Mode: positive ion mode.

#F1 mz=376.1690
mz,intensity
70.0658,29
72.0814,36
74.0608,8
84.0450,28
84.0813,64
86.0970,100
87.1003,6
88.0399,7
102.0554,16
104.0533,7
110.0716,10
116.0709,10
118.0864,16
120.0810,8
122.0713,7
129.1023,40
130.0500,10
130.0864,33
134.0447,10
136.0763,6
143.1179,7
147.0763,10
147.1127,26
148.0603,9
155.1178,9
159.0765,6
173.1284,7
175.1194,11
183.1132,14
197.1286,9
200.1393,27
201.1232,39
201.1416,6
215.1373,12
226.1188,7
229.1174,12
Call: Tentatively Leu-Asp-Glu, CC(C)CC(N)C(=O)NC(CC(=O)O)C(=O)NC(CCC(=O)O)C(=O)O or a related isomer (C15H25N3O8, [M+H]+). Likely class: Polypeptides. (p = 0.52). Eluted at 30 s.
Peak assignments: 70.0658 C4H8N+; 72.0814 C4H10N+; 74.0608 C3H8NO+; 84.0450 C4H6NO+; 84.0813 C5H10N+; 86.0970 C5H12N+; 88.0399 C3H6NO2+; 102.0554 C4H8NO2+; 110.0716 C5H8N3+; 116.0709 C5H10NO2+; 118.0864 C5H12NO2+; 120.0810 C8H10N+; 122.0713 C6H8N3+; 129.1023 C6H13N2O+; 130.0500 C5H8NO3+; 130.0864 C6H12NO2+; 134.0447 C4H8NO4+; 136.0763 C8H10NO+; 143.1179 C7H15N2O+; 147.0763 C5H11N2O3+; 147.1127 C6H15N2O2+; 148.0603 C5H10NO4+; 155.1178 C8H15N2O+; 159.0765 C6H11N2O3+; 173.1284 C8H17N2O2+; 183.1132 C9H15N2O2+; 197.1286 C10H17N2O2+; 200.1393 C9H18N3O2+; 201.1232 C9H17N2O3+; 226.1188 C10H16N3O3+
Structure candidates for C15H25N3O8 [M+H]+, most likely first: Leu-Asp-Glu, CC(C)CC(N)C(=O)NC(CC(=O)O)C(=O)NC(CCC(=O)O)C(=O)O 0.08; Leu-Glu-Asp, CC(C)CC(N)C(=O)NC(CCC(=O)O)C(=O)NC(CC(=O)O)C(=O)O 0.08; not listed 0.84

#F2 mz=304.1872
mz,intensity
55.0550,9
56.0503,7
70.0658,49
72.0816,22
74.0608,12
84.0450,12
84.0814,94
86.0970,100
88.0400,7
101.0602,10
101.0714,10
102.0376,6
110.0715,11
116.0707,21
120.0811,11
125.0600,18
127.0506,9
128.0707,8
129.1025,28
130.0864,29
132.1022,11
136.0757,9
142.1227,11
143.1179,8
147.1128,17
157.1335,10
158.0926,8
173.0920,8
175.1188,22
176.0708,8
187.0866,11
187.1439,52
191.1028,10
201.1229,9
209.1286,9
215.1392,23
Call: C13H26N3O5+; most likely C13H25N3O5 as [M+H]+. No structure assigned. This scan alone may not settle the call. (p = 0.75). Eluted at 35 s.
Peak assignments: 55.0550 C4H7+; 56.0503 C3H6N+; 70.0658 C4H8N+; 72.0816 C4H10N+; 74.0608 C3H8NO+; 84.0450 C4H6NO+; 84.0814 C5H10N+; 86.0970 C5H12N+; 88.0400 C3H6NO2+; 101.0602 C5H9O2+; 101.0714 C4H9N2O+; 110.0715 C5H8N3+; 116.0707 C5H10NO2+; 120.0811 C8H10N+; 125.0600 C7H9O2+; 127.0506 C5H7N2O2+; 128.0707 C6H10NO2+; 129.1025 C6H13N2O+; 130.0864 C6H12NO2+; 132.1022 C6H14NO2+; 136.0757 C8H10NO+; 142.1227 C8H16NO+; 143.1179 C7H15N2O+; 147.1128 C6H15N2O2+; 157.1335 C8H17N2O+; 158.0926 C6H12N3O2+; 173.0920 C7H13N2O3+; 176.0708 C10H10NO2+; 187.0866 C11H11N2O+; 187.1439 C9H19N2O2+; 191.1028 C7H15N2O4+; 201.1229 C9H17N2O3+; 209.1286 C11H17N2O2+ loss of C2H9NO3; 215.1392 C10H19N2O3+ loss of C3H7NO2
Structure candidates for C13H25N3O5 [M+H]+, most likely first: Ile-Thr-Ala, CCC(C)C(N)C(=O)NC(C(=O)NC(C)C(=O)O)C(C)O 0.32; Leu-Thr-Ala, CC(C)CC(N)C(=O)NC(C(=O)NC(C)C(=O)O)C(C)O 0.04; not listed 0.64

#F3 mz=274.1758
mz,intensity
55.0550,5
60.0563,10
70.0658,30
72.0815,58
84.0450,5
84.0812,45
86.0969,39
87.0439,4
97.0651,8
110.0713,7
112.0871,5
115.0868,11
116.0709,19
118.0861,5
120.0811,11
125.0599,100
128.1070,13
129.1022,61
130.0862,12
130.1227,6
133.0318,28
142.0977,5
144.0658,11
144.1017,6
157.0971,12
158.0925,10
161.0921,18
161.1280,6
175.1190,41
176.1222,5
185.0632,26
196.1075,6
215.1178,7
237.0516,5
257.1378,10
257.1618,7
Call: Best ion formula, uncertain: C12H24N3O4+. (p = 0.54). Eluted at 43 s.
Peak assignments: 55.0550 C4H7+; 70.0658 C4H8N+; 72.0815 C4H10N+; 84.0450 C4H6NO+; 84.0812 C5H10N+; 86.0969 C5H12N+; 87.0439 C4H7O2+; 97.0651 C6H9O+; 110.0713 C5H8N3+; 112.0871 C5H10N3+; 115.0868 C5H11N2O+; 116.0709 C5H10NO2+; 118.0861 C5H12NO2+; 120.0811 C8H10N+; 125.0599 C7H9O2+; 128.1070 C7H14NO+; 129.1022 C6H13N2O+; 130.0862 C6H12NO2+; 130.1227 C7H16NO+; 142.0977 C6H12N3O+; 144.0658 C6H10NO3+; 144.1017 C7H14NO2+; 157.0971 C7H13N2O2+; 158.0925 C6H12N3O2+; 161.0921 C6H13N2O3+; 161.1280 C7H17N2O2+; 196.1075 C9H14N3O2+ loss of C3H10O2
Structure candidates for C12H23N3O4 [M+H]+, most likely first: Gly-Val-Val, CC(C)C(NC(=O)C(NC(=O)CN)C(C)C)C(=O)O 0.21; not listed 0.79

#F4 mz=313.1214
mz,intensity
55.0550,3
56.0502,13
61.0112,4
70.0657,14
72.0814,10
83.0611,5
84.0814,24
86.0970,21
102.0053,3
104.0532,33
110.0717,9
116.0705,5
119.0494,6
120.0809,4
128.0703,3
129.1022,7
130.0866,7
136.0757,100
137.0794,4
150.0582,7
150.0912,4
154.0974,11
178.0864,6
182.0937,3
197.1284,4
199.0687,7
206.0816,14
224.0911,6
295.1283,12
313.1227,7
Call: Tentatively Tyr-Met, CSCCC(NC(=O)C(N)Cc1ccc(O)cc1)C(=O)O or a related isomer (C14H20N2O4S, [M+H]+). Likely class: Carboxylic acids and derivatives. (p = 0.51). Eluted at 45 s.
Peak assignments: 56.0502 C3H6N+; 70.0657 C4H8N+; 72.0814 C4H10N+; 83.0611 C4H7N2+; 84.0814 C5H10N+; 86.0970 C5H12N+; 104.0532 C4H10NS+; 116.0705 C5H10NO2+; 119.0494 C8H7O+; 129.1022 C6H13N2O+; 130.0866 C6H12NO2+; 136.0757 C8H10NO+; 150.0582 C5H12NO2S+; 178.0864 C10H12NO2+; 197.1284 C10H17N2O2+; 206.0816 C11H12NO3+; 224.0911 C11H14NO4+ loss of C3H7NS; 313.1227 precursor
Structure candidates for C14H20N2O4S [M+H]+, most likely first: Tyr-Met, CSCCC(NC(=O)C(N)Cc1ccc(O)cc1)C(=O)O 0.51; Methionyl-tyrosine, CSCCC(N)C(=O)NC(Cc1ccc(O)cc1)C(=O)O 0.07; not listed 0.42

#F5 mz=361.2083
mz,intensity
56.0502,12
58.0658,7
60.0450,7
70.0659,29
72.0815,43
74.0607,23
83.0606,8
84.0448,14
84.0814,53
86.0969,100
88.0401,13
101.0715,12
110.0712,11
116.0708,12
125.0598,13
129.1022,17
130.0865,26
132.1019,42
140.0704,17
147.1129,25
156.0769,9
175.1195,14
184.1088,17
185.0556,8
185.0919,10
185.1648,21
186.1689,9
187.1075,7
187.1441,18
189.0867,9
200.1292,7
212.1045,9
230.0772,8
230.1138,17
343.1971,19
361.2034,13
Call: Tentatively Gln-Thr-Leu, CC(C)CC(NC(=O)C(NC(=O)C(N)CCC(N)=O)C(C)O)C(=O)O or a related isomer (C15H28N4O6, [M+H]+). (p = 0.51). Eluted at 46 s.
Peak assignments: 56.0502 C3H6N+; 58.0658 C3H8N+; 60.0450 C2H6NO+; 70.0659 C4H8N+; 72.0815 C4H10N+; 74.0607 C3H8NO+; 83.0606 C4H7N2+; 84.0448 C4H6NO+; 84.0814 C5H10N+; 86.0969 C5H12N+; 88.0401 C3H6NO2+; 101.0715 C4H9N2O+; 110.0712 C5H8N3+; 116.0708 C5H10NO2+; 125.0598 C7H9O2+; 129.1022 C6H13N2O+; 130.0865 C6H12NO2+; 132.1019 C6H14NO2+; 140.0704 C7H10NO2+; 147.1129 C6H15N2O2+; 156.0769 C6H10N3O2+; 175.1195 C6H15N4O2+; 184.1088 C8H14N3O2+; 185.0556 C7H9N2O4+; 185.0919 C8H13N2O3+; 185.1648 C10H21N2O+; 187.1075 C8H15N2O3+; 187.1441 C9H19N2O2+; 189.0867 C7H13N2O4+; 200.1292 C10H18NO3+; 230.0772 C8H12N3O5+; 230.1138 C9H16N3O4+; 343.1971 C15H27N4O5+ loss of H2O
Structure candidates for C15H28N4O6 [M+H]+, most likely first: Gln-Thr-Leu, CC(C)CC(NC(=O)C(NC(=O)C(N)CCC(N)=O)C(C)O)C(=O)O 0.30; Gln-Thr-Ile, CCC(C)C(NC(=O)C(NC(=O)C(N)CCC(N)=O)C(C)O)C(=O)O 0.11; not listed 0.59

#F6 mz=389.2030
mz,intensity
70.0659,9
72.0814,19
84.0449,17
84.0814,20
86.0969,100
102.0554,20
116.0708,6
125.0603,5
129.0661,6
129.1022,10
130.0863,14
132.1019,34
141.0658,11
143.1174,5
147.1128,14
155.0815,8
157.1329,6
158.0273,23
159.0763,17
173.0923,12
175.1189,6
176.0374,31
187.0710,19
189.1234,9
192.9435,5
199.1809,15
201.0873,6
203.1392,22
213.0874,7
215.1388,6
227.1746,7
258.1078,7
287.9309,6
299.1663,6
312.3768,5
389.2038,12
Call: C16H29N4O7+; most likely C16H28N4O7 as [M+H]+. No structure assigned. This scan alone may not settle the call. (p = 0.83). Eluted at 66 s.
Peak assignments: 70.0659 C4H8N+; 72.0814 C4H10N+; 84.0449 C4H6NO+; 84.0814 C5H10N+; 86.0969 C5H12N+; 102.0554 C4H8NO2+; 116.0708 C5H10NO2+; 125.0603 C7H9O2+; 129.0661 C5H9N2O2+; 129.1022 C6H13N2O+; 130.0863 C6H12NO2+; 132.1019 C6H14NO2+; 141.0658 C6H9N2O2+; 143.1174 C7H15N2O+; 147.1128 C6H15N2O2+; 155.0815 C7H11N2O2+; 157.1329 C8H17N2O+; 159.0763 C6H11N2O3+; 173.0923 C7H13N2O3+; 175.1189 C6H15N4O2+; 187.0710 C7H11N2O4+; 189.1234 C8H17N2O3+; 199.1809 C11H23N2O+; 201.0873 C8H13N2O4+; 203.1392 C9H19N2O3+; 213.0874 C9H13N2O4+; 215.1388 C10H19N2O3+; 258.1078 C10H16N3O5+; 389.2038 precursor

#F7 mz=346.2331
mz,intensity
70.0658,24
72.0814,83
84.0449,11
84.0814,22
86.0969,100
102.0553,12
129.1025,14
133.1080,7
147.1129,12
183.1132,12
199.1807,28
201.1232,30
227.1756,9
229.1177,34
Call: Tentatively Leu-Thr-Ile, CCC(C)C(NC(=O)C(NC(=O)C(N)CC(C)C)C(C)O)C(=O)O or a related isomer (C16H31N3O5, [M+H]+). (p = 0.51). Eluted at 73 s.
Peak assignments: 70.0658 C4H8N+; 72.0814 C4H10N+; 84.0449 C4H6NO+; 84.0814 C5H10N+; 86.0969 C5H12N+; 102.0553 C4H8NO2+; 129.1025 C6H13N2O+; 147.1129 C6H15N2O2+; 183.1132 C9H15N2O2+; 199.1807 C11H23N2O+; 201.1232 C9H17N2O3+; 227.1756 C12H23N2O2+; 229.1177 C10H17N2O4+

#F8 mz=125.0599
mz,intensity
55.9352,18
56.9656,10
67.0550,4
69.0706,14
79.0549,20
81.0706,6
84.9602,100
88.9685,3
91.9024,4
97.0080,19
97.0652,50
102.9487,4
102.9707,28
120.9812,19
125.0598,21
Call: Composition C7H9O2+; not identified further. Some main peaks are unassigned, so the spectrum may be mixed. Eluted at 96 s.

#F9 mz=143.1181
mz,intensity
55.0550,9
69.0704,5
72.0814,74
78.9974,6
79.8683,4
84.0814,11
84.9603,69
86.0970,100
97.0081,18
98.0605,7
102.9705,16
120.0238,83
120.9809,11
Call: C7H15N2O+; most likely C7H14N2O as [M+H]+. No structure assigned. Some main peaks are unassigned, so the spectrum may be mixed. Eluted at 126 s.

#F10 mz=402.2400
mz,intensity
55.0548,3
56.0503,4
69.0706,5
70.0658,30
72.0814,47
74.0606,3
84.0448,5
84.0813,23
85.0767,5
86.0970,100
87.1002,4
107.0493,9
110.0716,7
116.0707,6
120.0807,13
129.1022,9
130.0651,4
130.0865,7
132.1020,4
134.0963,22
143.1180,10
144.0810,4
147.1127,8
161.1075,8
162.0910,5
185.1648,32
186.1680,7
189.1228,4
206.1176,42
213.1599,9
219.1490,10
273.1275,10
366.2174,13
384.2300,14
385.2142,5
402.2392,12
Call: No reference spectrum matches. Tentative formulas, best first: C22H32N3O4+, score 0.30. Precursor loses H2O to 384.2300. Small ions: 161.1075 C10H13N2+, 147.1127 C6H15N2O2+, 134.0963 C9H12N+, 130.0865 C6H12NO2+, 120.0807 C8H10N+, 116.0707 C5H10NO2+, 86.0970 C5H12N+, 85.0767 C4H9N2+, 84.0813 C5H10N+, 84.0448 C4H6NO+, 72.0814 C4H10N+, 70.0658 C4H8N+, 69.0706 C5H9+. Eluted at 174 s.

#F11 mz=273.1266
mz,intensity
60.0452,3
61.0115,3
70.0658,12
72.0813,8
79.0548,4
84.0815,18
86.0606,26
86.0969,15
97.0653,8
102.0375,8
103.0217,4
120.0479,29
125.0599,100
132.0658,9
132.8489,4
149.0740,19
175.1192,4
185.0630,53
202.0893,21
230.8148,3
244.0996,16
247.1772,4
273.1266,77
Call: Best ion formula, uncertain: C12H21N2O3S+. (p = 0.56). Eluted at 175 s.
Peak assignments: 70.0658 C4H8N+; 72.0813 C4H10N+; 79.0548 C6H7+; 84.0815 C5H10N+; 86.0606 C4H8NO+; 86.0969 C5H12N+; 97.0653 C6H9O+; 102.0375 C4H8NS+; 120.0479 C4H10NOS+; 125.0599 C7H9O2+; 132.0658 C5H10NO3+; 149.0740 C5H13N2OS+; 185.0630 C9H13O2S+ loss of C3H8N2O; 202.0893 C9H16NO2S+ loss of C3H5NO; 244.0996 C11H18NO3S+ loss of CH3N; 273.1266 precursor

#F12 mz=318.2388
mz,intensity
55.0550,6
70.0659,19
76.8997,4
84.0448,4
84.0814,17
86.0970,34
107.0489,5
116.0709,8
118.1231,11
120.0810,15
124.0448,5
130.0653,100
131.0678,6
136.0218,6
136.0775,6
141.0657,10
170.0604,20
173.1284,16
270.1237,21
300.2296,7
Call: C15H32N3O4+; most likely C15H31N3O4 as [M+H]+. No structure assigned. This scan alone may not settle the call. (p = 0.81). Eluted at 184 s.
Peak assignments: 55.0550 C4H7+; 70.0659 C4H8N+; 84.0814 C5H10N+; 86.0970 C5H12N+; 107.0489 C7H7O+; 116.0709 C5H10NO2+; 118.1231 C6H16NO+; 120.0810 C8H10N+; 130.0653 C9H8N+; 141.0657 C6H9N2O2+; 173.1284 C8H17N2O2+; 300.2296 C15H30N3O3+ loss of H2O

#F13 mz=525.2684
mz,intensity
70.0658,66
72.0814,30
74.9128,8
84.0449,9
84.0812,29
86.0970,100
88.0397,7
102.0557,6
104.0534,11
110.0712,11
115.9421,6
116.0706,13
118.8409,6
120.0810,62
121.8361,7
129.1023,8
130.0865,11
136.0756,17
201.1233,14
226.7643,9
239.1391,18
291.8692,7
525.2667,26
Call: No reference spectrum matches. Formula: undetermined. Small ions: 130.0865 C6H12NO2+, 120.0810 C8H10N+, 116.0706 C5H10NO2+, 110.0712 C5H8N3+, 102.0557 C4H8NO2+, 88.0397 C3H6NO2+, 86.0970 C5H12N+, 84.0812 C5H10N+, 84.0449 C4H6NO+, 72.0814 C4H10N+, 70.0658 C4H8N+. Eluted at 189 s.

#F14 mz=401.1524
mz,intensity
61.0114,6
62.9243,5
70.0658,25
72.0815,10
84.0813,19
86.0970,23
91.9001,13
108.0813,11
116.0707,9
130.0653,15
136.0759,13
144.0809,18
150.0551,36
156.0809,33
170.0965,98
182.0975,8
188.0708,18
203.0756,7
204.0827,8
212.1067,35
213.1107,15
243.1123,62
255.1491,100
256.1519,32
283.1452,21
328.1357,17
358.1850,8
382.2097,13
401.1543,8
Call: Best ion formula, uncertain: C21H25N2O4S+. (p = 0.54). Eluted at 209 s.
Peak assignments: 61.0114 C2H5S+; 70.0658 C4H8N+; 72.0815 C4H10N+; 84.0813 C5H10N+; 86.0970 C5H12N+; 108.0813 C7H10N+; 116.0707 C5H10NO2+; 130.0653 C9H8N+; 136.0759 C8H10NO+; 144.0809 C10H10N+; 150.0551 C8H8NO2+; 156.0809 C11H10N+; 170.0965 C12H12N+; 182.0975 C13H12N+; 188.0708 C11H10NO2+; 212.1067 C14H14NO+; 243.1123 C14H15N2O2+; 255.1491 C16H19N2O+; 283.1452 C17H19N2O2+; 328.1357 C19H22NO2S+ loss of C2H3NO2; 401.1543 precursor

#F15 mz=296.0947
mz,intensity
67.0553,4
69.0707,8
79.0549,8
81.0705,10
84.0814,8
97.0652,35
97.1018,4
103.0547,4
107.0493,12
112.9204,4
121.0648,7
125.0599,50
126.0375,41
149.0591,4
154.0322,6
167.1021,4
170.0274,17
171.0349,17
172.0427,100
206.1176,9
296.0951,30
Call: Best ion formula, uncertain: C14H18NO4S+. (p = 0.56). Eluted at 237 s.
Peak assignments: 69.0707 C5H9+; 79.0549 C6H7+; 81.0705 C6H9+; 84.0814 C5H10N+; 97.0652 C6H9O+; 97.1018 C7H13+; 107.0493 C7H7O+; 121.0648 C8H9O+; 125.0599 C7H9O2+; 126.0375 C6H8NS+; 154.0322 C7H8NOS+; 170.0274 C7H8NO2S+; 171.0349 C7H9NO2S+•; 172.0427 C7H10NO2S+; 206.1176 C12H16NO2+ loss of C2H2O2S; 296.0951 precursor
Structure candidates for C14H17NO4S [M+H]+, most likely first: 2-[[4-(methylamino)phenyl]sulfonylmethyl]hex-4-ynoic acid, CC#CCC(CS(=O)(=O)c1ccc(NC)cc1)C(=O)O 0.10; COc1ccc(OCCC2(C#N)CCS(=O)(=O)C2)cc1 0.03; O=C(O)C1CC=CCC1C(=O)NCC(O)c1ccsc1 0.03; not listed 0.84

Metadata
Organism or sample type: Rattus norvegicus
MS platform: Q Exactive
Time: time point 1
Material: feces
Treatment: prebiotic diet (GOS and polydextrose)
Strain: Sprague Dawley
Extract: methanol-water methanol-water (1:1)
Latitude and longitude as deposited: 42.06 N, 87.67 W
Method: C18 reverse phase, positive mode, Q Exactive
Project: ONR Primary - Stool and Plasma
